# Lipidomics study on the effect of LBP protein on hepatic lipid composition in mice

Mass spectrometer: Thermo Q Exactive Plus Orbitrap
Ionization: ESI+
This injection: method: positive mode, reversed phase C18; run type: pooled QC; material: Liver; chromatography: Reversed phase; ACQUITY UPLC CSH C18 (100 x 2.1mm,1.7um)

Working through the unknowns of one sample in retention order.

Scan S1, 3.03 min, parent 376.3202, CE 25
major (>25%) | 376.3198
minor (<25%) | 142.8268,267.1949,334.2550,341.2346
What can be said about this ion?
Ion formula C22H43NNaO2+; adduct and structure open. Another ion of the same compound would help confirm this.

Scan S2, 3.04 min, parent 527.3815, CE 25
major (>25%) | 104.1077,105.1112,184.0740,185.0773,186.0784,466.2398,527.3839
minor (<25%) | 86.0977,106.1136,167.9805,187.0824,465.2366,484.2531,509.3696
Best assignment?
Fragments with one fitting formula: 104.1077 C5H14NO+, 86.0977 C5H12N+. Often a marker: 104.1077 (choline); isomers are possible. No confident formula. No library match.

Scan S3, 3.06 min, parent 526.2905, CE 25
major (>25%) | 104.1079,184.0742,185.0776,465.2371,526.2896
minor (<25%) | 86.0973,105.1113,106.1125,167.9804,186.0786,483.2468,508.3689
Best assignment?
Fragments with one fitting formula: 104.1079 C5H14NO+, 86.0973 C5H12N+. Often a marker: 104.1079 (choline); isomers are possible. No confident formula. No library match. The spectrum may be mixed.

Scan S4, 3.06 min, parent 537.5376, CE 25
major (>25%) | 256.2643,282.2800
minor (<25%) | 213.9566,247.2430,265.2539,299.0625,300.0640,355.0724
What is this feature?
C34H69N2O2+; most likely C34H68N2O2 as [M+H]+. No structure assigned.

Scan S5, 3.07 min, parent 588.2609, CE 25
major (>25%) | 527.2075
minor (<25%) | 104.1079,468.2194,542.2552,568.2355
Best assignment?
Tentative formulas, best first: C32H39NNaO8+ (score 0.10, explains 88%). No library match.

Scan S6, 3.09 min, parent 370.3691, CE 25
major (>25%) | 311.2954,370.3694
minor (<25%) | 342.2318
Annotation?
Ion formula C23H48NO2+; adduct and structure open. This scan alone may not settle the call.

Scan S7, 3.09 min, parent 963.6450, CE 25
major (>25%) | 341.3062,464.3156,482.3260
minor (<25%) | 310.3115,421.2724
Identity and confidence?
Ion formula C46H97N2O14P2+; adduct and structure open.

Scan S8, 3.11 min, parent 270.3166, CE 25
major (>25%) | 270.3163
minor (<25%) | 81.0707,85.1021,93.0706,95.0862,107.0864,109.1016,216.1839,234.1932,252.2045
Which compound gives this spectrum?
Ion formula C18H40N+; adduct and structure open.

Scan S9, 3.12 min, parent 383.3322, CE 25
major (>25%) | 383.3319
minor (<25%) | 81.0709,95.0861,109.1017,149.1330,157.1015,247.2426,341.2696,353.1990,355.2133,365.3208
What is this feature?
Ion formula C27H43O+; adduct and structure open. This scan alone may not settle the call.

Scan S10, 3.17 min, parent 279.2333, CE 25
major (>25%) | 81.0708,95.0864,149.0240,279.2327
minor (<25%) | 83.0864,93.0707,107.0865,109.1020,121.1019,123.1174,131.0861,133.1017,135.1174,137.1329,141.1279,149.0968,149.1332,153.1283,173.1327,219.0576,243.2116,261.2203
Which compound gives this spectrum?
Ion formula C18H31O2+; adduct and structure open.

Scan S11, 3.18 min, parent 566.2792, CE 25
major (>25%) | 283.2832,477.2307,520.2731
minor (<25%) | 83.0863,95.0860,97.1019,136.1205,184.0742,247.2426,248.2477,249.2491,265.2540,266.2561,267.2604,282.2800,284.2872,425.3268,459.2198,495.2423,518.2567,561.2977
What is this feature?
Fragments with one fitting formula: 97.1019 C7H13+, 95.0860 C7H11+. No confident formula. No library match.

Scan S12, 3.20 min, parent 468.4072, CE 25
major (>25%) | 85.0293 [C4H5O2+],468.4068 [C28H54NO4+ (precursor)]
minor (<25%) | 89.0608,97.1020 [C7H13+],109.1021 [C8H13+],133.0862,227.1735,227.2002,235.0503,283.1770,297.2083 [C17H29O4+],307.3015 [C21H39O+],308.8056,318.7962,327.2908 [C20H39O3+],336.8069,408.7885,409.3344 [C25H45O4+ (C3H9N lost)],426.8016
What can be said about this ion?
Best ion formula, uncertain: C28H54NO4+. Estimated probability 0.77.

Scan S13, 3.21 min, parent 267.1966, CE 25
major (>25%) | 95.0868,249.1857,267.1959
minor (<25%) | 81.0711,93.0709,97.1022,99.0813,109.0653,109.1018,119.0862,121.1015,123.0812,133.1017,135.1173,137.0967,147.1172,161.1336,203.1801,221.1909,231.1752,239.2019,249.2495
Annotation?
Losses from the precursor: CO to 239.2019, 2 H2O to 231.1752, CH2O2 to 221.1909, CH2O2 + H2O to 203.1801. Fragments with one fitting formula: 161.1336 C12H17+, 135.1173 C10H15+, 133.1017 C10H13+, 123.0812 C8H11O+, 121.1015 C9H13+, 119.0862 C9H11+, 109.1018 C8H13+, 99.0813 C6H11O+, 97.1022 C7H13+, 95.0868 C7H11+, 93.0709 C7H9+, 81.0711 C6H9+. No confident formula. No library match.

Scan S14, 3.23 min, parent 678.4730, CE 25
major (>25%) | 184.0740 [C5H15NO4P+]
minor (<25%) | 678.4718 [C35H69NO9P+ (precursor)]
Identity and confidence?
Best ion formula, uncertain: C35H69NO9P+. Likely class: Glycerophospholipids. Estimated probability 0.85.

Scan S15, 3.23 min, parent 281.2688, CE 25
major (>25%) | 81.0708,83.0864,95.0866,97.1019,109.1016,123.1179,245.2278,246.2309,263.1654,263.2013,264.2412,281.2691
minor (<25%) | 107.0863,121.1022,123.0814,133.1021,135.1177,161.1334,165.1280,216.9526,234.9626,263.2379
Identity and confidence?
Ion formula C18H34NO+; adduct and structure open. What was isolated is the M+1 isotope of that ion. Estimated probability 0.98.

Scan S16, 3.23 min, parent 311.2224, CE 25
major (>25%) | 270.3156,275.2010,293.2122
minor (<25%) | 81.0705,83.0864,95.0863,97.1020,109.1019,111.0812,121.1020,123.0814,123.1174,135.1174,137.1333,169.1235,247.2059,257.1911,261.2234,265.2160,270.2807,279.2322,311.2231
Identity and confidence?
Ion formula C18H31O4+; adduct and structure open.

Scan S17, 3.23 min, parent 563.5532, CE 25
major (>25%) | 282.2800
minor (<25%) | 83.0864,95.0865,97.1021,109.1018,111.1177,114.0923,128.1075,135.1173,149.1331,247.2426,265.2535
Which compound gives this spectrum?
Ion formula C36H71N2O2+; adduct and structure open.

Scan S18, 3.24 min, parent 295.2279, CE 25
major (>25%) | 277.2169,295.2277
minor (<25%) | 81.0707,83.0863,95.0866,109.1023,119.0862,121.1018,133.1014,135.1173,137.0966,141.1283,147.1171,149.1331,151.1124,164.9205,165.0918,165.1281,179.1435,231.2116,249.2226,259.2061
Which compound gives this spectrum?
Ion formula C18H31O3+; adduct and structure open.

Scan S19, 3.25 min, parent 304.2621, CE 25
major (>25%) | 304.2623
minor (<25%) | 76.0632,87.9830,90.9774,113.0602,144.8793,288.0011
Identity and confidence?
Ion formula C18H35NNaO+; adduct and structure open. Another ion of the same compound would help confirm this.

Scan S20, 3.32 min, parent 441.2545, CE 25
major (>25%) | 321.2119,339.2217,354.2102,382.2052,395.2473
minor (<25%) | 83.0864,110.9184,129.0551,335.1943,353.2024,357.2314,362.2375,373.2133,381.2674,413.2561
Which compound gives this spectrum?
Fragments with one fitting formula: 83.0864 C6H11+. Tentative formulas, best first: C21H37N4O4S+ (score 0.09, explains 76%). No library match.

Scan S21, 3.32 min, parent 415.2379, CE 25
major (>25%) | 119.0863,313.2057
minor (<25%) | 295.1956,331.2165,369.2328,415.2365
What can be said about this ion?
Fragments with one fitting formula: 119.0863 C9H11+. Tentative formulas, best first: C20H36N2O5P+ (score 0.14, explains 85%). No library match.

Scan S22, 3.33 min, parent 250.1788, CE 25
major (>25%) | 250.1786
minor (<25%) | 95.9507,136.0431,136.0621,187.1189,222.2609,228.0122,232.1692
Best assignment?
Ion formula C13H25NNaO2+; adduct and structure open. Another ion of the same compound would help confirm this.
